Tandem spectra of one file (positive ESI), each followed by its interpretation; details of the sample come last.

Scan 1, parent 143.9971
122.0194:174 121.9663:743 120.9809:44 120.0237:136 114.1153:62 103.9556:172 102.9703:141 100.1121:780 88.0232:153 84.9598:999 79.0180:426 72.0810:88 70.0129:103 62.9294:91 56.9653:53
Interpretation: Small ions: 79.0180 C5H3O+. Eluted at 222 s.

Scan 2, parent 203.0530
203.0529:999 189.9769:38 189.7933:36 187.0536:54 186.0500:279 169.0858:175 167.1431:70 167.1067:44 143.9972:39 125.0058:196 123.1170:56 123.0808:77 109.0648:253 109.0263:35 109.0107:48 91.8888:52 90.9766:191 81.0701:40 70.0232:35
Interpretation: Ion formula C12H11OS+; adduct and structure open. A better scan would help confirm this. Eluted at 226 s.

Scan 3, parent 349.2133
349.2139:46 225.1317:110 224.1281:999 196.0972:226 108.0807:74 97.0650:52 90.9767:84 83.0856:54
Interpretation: Small ions: 108.0807 C7H10N+, 97.0650 C6H9O+, 83.0856 C6H11+. Eluted at 229 s.

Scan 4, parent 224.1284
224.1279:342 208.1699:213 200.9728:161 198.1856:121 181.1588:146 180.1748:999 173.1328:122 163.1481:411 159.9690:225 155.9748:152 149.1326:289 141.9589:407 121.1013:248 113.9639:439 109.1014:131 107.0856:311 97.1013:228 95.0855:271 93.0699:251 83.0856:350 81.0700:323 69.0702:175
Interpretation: Tentative composition C12H18NO3+. This spectrum alone may not be enough to confirm it. Much of the strong signal is not assigned to this ion. Eluted at 229 s.

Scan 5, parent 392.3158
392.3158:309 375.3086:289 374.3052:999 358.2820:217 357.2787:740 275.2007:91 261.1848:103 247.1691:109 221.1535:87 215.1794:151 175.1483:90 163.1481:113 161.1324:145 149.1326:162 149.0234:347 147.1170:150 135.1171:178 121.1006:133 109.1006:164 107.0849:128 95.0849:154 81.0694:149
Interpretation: Tentatively CC(CCC(=O)O)C1CCC2C3C(O)CC4CC(N)CCC4(C)C3CCC12C or a related isomer (C24H41NO3, [M+H]+). Eluted at 233 s.
Possible structures for C24H41NO3 [M+H]+ (probability): CC(CCC(=O)O)C1CCC2C3C(O)CC4CC(N)CCC4(C)C3CCC12C, p=0.12 | CC(CCC(=O)O)C1CCC2C3CCC4CC(N)CCC4(C)C3CC(O)C12C, p=0.08 | none of these, p=0.80
Peak formulas, by exact mass: 81.0694: C6H9+ | 95.0849: C7H11+ | 107.0849: C8H11+ | 109.1006: C8H13+ | 121.1006: C9H13+ | 135.1171: C10H15+ | 147.1170: C11H15+ | 149.0234: C8H5O3+ | 149.1326: C11H17+ | 161.1324: C12H17+ | 163.1481: C12H19+ | 175.1483: C13H19+ | 215.1794: C16H23+ | 221.1535: C14H21O2+ | 247.1691: C16H23O2+ | 261.1848: C17H25O2+ | 275.2007: C18H27O2+ | 357.2787: C24H37O2+ (loss of H2O + NH3) | 374.3052: C24H40NO2+ (loss of H2O) | 392.3158: C24H42NO3+ (precursor)

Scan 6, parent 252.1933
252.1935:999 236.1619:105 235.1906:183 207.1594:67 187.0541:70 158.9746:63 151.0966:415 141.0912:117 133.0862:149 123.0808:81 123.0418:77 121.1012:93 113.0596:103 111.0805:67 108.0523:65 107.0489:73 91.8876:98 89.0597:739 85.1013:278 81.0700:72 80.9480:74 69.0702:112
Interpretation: Likely formula C13H27NO2 ([M+Na]+, ion C13H27NNaO2+). Another ion of the same compound would help confirm this. Eluted at 234 s.
Peak formulas, by exact mass: 69.0702: C5H9+ | 81.0700: C6H9+ | 85.1013: C6H13+ | 111.0805: C7H11O+ | 113.0596: C6H9O2+ | 121.1012: C9H13+ | 123.0418: C5H8NaO2+ | 123.0808: C8H11O+ | 141.0912: C8H13O2+ | 236.1619: C12H23NNaO2+ (loss of CH4) | 252.1935: C13H27NNaO2+ (precursor)

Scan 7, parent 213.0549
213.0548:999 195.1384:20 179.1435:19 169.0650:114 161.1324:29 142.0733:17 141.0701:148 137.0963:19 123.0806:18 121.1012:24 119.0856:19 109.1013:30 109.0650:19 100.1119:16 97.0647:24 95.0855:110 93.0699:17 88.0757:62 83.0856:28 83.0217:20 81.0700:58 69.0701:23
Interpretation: [M+H]+ of C13H8O3; probably urolithin B, O=c1oc2cc(O)ccc2c2ccccc12 or a near isomer. Eluted at 236 s.

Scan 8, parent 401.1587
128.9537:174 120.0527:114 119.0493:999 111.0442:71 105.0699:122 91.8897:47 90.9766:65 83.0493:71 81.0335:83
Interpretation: Small ions: 111.0442 C6H7O2+, 105.0699 C8H9+, 83.0493 C5H7O+, 81.0335 C5H5O+. Eluted at 239 s.

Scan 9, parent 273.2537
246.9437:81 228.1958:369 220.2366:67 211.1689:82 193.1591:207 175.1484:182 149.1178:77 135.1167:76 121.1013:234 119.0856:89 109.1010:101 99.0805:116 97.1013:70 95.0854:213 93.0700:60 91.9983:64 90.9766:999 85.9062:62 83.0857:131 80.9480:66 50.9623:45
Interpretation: Losses from the precursor: C2H7N to 228.1958. Small ions: 109.1010 C8H13+, 99.0805 C6H11O+, 97.1013 C7H13+, 95.0854 C7H11+, 83.0857 C6H11+. Eluted at 240 s.

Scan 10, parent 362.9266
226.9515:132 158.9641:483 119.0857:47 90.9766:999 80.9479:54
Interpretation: Likely salt cluster ion: C5H5O10Na6+. Eluted at 248 s.

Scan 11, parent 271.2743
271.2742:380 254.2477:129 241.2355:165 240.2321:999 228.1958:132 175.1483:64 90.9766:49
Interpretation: Tentatively N-[3-(methylamino)propyl]dodecanamide, CCCCCCCCCCCC(=O)NCCCNC or a related isomer (C16H34N2O, [M+H]+). Eluted at 249 s.
Possible structures for C16H34N2O [M+H]+ (probability): N-[3-(methylamino)propyl]dodecanamide, CCCCCCCCCCCC(=O)NCCCNC, p=0.63 | none of these, p=0.37
Peak formulas, by exact mass: 240.2321: C15H30NO+ (loss of CH5N) | 254.2477: C16H32NO+ (loss of NH3) | 271.2742: C16H35N2O+ (precursor)

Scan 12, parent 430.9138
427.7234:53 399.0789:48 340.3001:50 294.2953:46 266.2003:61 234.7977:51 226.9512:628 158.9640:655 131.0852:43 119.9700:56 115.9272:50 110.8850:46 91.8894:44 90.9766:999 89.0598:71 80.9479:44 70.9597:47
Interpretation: Likely salt cluster ion: C6H6O12Na7+. Eluted at 250 s.

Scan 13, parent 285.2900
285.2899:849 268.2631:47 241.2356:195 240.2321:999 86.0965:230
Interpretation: [M+H]+ of C17H36N2O; probably N-[3-(Dimethylamino)propyl]dodecanamide, CCCCCCCCCCCC(=O)NCCCN(C)C or a near isomer. Eluted at 251 s.
Possible structures for C17H36N2O [M+H]+ (probability): N-[3-(Dimethylamino)propyl]dodecanamide, CCCCCCCCCCCC(=O)NCCCN(C)C, p=0.88 | none of these, p=0.12
Peak formulas, by exact mass: 86.0965: C5H12N+ | 240.2321: C15H30NO+ (loss of C2H7N) | 268.2631: C17H34NO+ (loss of NH3) | 285.2899: C17H37N2O+ (precursor)

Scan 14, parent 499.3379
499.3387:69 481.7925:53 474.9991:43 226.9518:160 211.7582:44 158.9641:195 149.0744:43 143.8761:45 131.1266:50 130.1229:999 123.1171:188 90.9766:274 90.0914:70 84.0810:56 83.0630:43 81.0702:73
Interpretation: Small ions: 130.1229 C7H16NO+, 123.1171 C9H15+, 90.0914 C4H12NO+, 84.0810 C5H10N+, 81.0702 C6H9+. Formula candidates: C26H47N2O7+, score 0.21. Eluted at 252 s.

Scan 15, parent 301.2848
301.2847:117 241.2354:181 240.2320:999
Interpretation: [M+H]+ of C17H36N2O2; probably lauramidopropyl dimethylamine oxide, CCCCCCCCCCCC(=O)NCCC[N+](C)(C)[O-] or a near isomer. Likely class: Fatty Acyls. Eluted at 253 s.
Possible structures for C17H36N2O2 [M+H]+ (probability): lauramidopropyl dimethylamine oxide, CCCCCCCCCCCC(=O)NCCC[N+](C)(C)[O-], p=0.76 | none of these, p=0.24
Peak formulas, by exact mass: 240.2320: C15H30NO+ (loss of C2H7NO) | 301.2847: C17H37N2O2+ (precursor)

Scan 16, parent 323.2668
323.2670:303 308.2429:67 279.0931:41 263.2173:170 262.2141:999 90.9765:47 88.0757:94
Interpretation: [M+Na]+ of C17H36N2O2; probably lauramidopropyl dimethylamine oxide, CCCCCCCCCCCC(=O)NCCC[N+](C)(C)[O-] or a near isomer. Another ion of the same compound would help confirm this. Eluted at 253 s.
Peak formulas, by exact mass: 88.0757: C4H10NO+ | 262.2141: C15H29NNaO+ (loss of C2H7NO) | 323.2670: C17H36N2NaO2+ (precursor)

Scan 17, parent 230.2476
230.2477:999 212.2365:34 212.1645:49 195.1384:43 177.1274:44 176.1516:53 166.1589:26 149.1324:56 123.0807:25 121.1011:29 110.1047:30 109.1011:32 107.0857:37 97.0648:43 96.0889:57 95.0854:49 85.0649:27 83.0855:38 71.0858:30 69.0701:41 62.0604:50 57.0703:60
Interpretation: Likely formula C14H31NO ([M+H]+, ion C14H32NO+). Eluted at 255 s.

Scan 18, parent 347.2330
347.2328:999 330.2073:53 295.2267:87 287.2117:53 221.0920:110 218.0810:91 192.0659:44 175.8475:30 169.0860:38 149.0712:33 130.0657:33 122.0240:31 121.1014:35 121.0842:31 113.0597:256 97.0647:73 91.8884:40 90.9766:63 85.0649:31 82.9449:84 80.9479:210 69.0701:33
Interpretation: Tentative composition C20H31N2O3+. Eluted at 258 s.
Peak formulas, by exact mass: 69.0701: C5H9+ | 85.0649: C5H9O+ | 97.0647: C6H9O+ | 113.0597: C6H9O2+ | 121.1014: C9H13+ | 122.0240: C6H4NO2+ | 130.0657: C9H8N+ | 149.0712: C8H9N2O+ | 169.0860: C9H13O3+ | 192.0659: C10H10NO3+ | 218.0810: C12H12NO3+ | 221.0920: C11H13N2O3+ | 287.2117: C18H27N2O+ (loss of C2H4O2) | 330.2073: C20H28NO3+ (loss of NH3) | 347.2328: C20H31N2O3+ (precursor)

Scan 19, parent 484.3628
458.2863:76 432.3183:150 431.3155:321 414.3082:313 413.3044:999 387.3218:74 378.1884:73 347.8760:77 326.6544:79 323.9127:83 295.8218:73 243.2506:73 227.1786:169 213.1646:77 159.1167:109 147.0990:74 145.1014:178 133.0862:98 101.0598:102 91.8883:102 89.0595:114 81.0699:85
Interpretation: Tentatively CC(CCCC(CO)C(=O)O)C1CCC2C3C(O)CC4CC(O)CCC4(C)C3CC(O)C12C or a related isomer (C27H46O6, [M+NH4]+). Eluted at 270 s.
Possible structures for C27H46O6 [M+NH4]+ (probability): CC(CCC(O)C(C)C(=O)O)C1CCC2C3C(O)CC4CC(O)CCC4(C)C3CC(O)C12C, p=0.14 | COCCOC(=O)CCC(C)C1CCC2C3C(O)CC4CC(O)CCC4(C)C3CC(O)C12C, p=0.12 | CC(CCCC(CO)C(=O)O)C1CCC2C3C(O)CC4CC(O)CCC4(C)C3CC(O)C12C, p=0.11 | CC(CC(O)CC(C)C1CCC2C3C(O)CC4CC(O)CCC4(C)C3CC(O)C12C)C(=O)O, p=0.10 | CC(CCCC(C)C1CCC2C3C(O)C(O)C4CC(O)CCC4(C)C3CC(O)C12C)C(=O)O, p=0.05 | none of these, p=0.48
Peak formulas, by exact mass: 81.0699: C6H9+ | 101.0598: C5H9O2+ | 145.1014: C11H13+ | 159.1167: C12H15+ | 213.1646: C16H21+ | 413.3044: C27H41O3+ (loss of H9NO3) | 431.3155: C27H43O4+ (loss of 2 H2O + NH3)

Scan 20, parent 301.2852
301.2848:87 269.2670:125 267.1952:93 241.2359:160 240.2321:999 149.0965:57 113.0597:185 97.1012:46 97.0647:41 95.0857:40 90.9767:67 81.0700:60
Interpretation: [M+H]+ of C17H36N2O2; probably lauramidopropyl dimethylamine oxide, CCCCCCCCCCCC(=O)NCCC[N+](C)(C)[O-] or a near isomer. Eluted at 275 s.
Possible structures for C17H36N2O2 [M+H]+ (probability): lauramidopropyl dimethylamine oxide, CCCCCCCCCCCC(=O)NCCC[N+](C)(C)[O-], p=0.71 | none of these, p=0.29
Peak formulas, by exact mass: 81.0700: C6H9+ | 95.0857: C7H11+ | 97.0647: C6H9O+ | 97.1012: C7H13+ | 113.0597: C6H9O2+ | 149.0965: C10H13O+ | 240.2321: C15H30NO+ (loss of C2H7NO) | 301.2848: C17H37N2O2+ (precursor)

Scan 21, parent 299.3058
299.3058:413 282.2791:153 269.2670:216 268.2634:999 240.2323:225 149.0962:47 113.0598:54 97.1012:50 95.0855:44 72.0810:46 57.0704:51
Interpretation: Likely formula C18H38N2O ([M+H]+, ion C18H39N2O+). Eluted at 277 s.
Possible structures for C18H38N2O [M+H]+ (probability): N-[3-(methylamino)propyl]tetradecanamide, CCCCCCCCCCCCCC(=O)NCCCNC, p=0.30 | N-(4-aminobutyl)tetradecanamide, CCCCCCCCCCCCCC(=O)NCCCCN, p=0.04 | none of these, p=0.66
Peak formulas, by exact mass: 57.0704: C4H9+ | 72.0810: C4H10N+ | 95.0855: C7H11+ | 97.1012: C7H13+ | 240.2323: C15H30NO+ (loss of C3H9N) | 268.2634: C17H34NO+ (loss of CH5N) | 282.2791: C18H36NO+ (loss of NH3) | 299.3058: C18H39N2O+ (precursor)

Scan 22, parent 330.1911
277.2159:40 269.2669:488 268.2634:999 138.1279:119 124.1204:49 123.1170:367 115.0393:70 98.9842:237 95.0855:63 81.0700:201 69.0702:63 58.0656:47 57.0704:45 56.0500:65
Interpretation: Ion formula C16H28NO6+; adduct and structure open. A better scan would help confirm this. Much of the strong signal is not assigned to this ion. Eluted at 277 s.

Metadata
Organism or sample type: Homo sapiens
Mass spectrometer: Q Exactive
Method: positive mode, Q Exactive
Clinical group: schizophrenia
Material: stool
Data set: Schizophrenia and aging study
Tags: Metabolomics, Stool, LC/MS
